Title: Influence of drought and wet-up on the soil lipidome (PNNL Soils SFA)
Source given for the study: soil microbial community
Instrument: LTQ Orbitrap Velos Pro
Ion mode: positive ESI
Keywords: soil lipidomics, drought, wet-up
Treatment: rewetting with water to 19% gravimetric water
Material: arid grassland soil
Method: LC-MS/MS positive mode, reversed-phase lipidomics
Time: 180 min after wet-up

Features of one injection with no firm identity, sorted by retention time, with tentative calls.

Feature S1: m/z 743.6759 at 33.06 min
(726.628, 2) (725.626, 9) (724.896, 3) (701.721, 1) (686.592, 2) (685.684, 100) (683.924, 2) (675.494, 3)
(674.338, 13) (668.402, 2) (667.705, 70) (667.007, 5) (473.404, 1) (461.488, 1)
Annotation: Best ion formula, uncertain: C49H88N2NaO+. This scan alone may not settle the call. Much of the strong signal is not assigned to this ion.

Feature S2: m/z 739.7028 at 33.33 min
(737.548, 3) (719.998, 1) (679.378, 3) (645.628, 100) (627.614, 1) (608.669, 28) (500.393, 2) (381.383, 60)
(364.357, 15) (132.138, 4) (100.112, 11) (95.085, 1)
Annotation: Ranked ion formulas (unconfirmed): C49H91N2O2+ (score 0.50, explains 85%). Low-mass fragments fit 100.112 C6H14N+.

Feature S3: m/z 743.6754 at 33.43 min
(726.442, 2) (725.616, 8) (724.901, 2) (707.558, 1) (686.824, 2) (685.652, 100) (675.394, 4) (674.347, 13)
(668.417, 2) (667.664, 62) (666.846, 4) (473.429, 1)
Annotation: Best ion formula, uncertain: C49H88N2NaO+. This scan alone may not settle the call. (p = 0.78).
Peak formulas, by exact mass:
  685.652 = C49H83N+•

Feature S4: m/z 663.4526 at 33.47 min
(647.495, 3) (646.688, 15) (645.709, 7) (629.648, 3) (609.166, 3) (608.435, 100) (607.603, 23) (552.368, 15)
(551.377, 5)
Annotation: [M+H]+ of C42H63O4P, probably Tris(2,4-di-tert-butylphenyl)phosphate, CC(C)(C)c1ccc(OP(=O)(Oc2ccc(C(C)(C)C)cc2C(C)(C)C)Oc2ccc(C(C)(C)C)cc2C(C)(C)C)c(C(C)(C)C)c1. Likely class: Organic phosphoric acids and derivatives. This scan alone may not settle the call. (p = 0.77).
Candidates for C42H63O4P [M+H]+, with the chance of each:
  Tris(2,4-di-tert-butylphenyl)phosphate, CC(C)(C)c1ccc(OP(=O)(Oc2ccc(C(C)(C)C)cc2C(C)(C)C)Oc2ccc(C(C)(C)C)cc2C(C)(C)C)c(C(C)(C)C)c1, p=0.77
  something else, p=0.23
Peak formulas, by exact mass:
  608.435 = C39H61O3P+•

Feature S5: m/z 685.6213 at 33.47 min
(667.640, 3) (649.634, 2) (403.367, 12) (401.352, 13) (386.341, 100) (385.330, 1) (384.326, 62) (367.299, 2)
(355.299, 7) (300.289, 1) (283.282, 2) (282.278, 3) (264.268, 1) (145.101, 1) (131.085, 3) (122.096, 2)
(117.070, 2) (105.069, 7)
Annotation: Best ion formula, uncertain: C44H81N2O3+. (p = 0.67).
Candidates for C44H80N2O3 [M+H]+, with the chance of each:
  CCCCCCCCCCCCCCCCCC(=O)NCc1cccc(CNC(=O)CCCCCCCCCCC(O)CCCCCC)c1, p=0.15
  CCCCCCCCCCCCCCCCCC(=O)NCc1ccc(CNC(=O)CCCCCCCCCCC(O)CCCCCC)cc1 (in silico), p=0.04
  something else, p=0.81
Peak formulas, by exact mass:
  105.069 = C8H9+
  355.299 = C25H39O+
  384.326 = C26H42NO+
  386.341 = C26H44NO+
  401.352 = C26H45N2O+
  403.367 = C26H47N2O+

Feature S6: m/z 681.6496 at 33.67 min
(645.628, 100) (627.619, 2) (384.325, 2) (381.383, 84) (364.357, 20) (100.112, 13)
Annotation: Tentatively CCCCCCC(O)CCCCCCCCCCC(=O)NCCCCCCNC(=O)CCCCCCCCCCC(O)CCCCCC or a related isomer (C42H84N2O4, [M+H]+). Likely class: Fatty Acyls. (p = 0.58).
Candidates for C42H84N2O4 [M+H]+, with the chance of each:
  CCCCCCC(O)CCCCCCCCCCC(=O)NCCCCCCNC(=O)CCCCCCCCCCC(O)CCCCCC, p=0.58
  something else, p=0.42
Peak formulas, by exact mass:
  100.112 = C6H14N+
  364.357 = C24H46NO+
  381.383 = C24H49N2O+
  645.628 = C42H81N2O2+ (loss of 2 H2O)
